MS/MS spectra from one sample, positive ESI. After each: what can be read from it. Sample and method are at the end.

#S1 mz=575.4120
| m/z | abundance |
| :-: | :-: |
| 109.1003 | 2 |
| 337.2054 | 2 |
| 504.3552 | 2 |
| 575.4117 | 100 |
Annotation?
Best ion formula, uncertain: C29H60NaO9+. This ion alone may not settle the call. Retention 488 s.

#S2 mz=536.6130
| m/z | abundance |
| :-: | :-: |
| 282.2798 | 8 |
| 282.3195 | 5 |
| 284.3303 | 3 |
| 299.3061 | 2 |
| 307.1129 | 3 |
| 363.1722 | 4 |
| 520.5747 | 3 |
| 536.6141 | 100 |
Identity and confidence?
Best ion formula, uncertain: C37H78N+. Retention 608 s.

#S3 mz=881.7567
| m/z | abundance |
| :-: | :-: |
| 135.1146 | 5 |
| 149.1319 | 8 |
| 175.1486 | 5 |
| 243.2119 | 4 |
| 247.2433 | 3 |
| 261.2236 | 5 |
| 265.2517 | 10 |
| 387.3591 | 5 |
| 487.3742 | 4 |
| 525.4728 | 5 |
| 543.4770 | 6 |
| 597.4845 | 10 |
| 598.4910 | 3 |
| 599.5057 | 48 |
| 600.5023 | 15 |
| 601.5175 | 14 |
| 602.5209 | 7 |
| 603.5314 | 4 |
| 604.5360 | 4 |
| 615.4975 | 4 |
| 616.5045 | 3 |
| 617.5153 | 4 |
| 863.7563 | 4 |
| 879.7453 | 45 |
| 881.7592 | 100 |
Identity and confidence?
Best ion formula, uncertain: C57H101O6+. This scan alone may not settle the call. Retention 633 s.

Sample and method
Mass spectrometer: maXis
Run type: blank
Method: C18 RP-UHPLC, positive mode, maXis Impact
Study: GFOP - Food - Plate11 grain nut
Keywords: Global FoodOmics, GFOP, food, grain, nut, metabolome
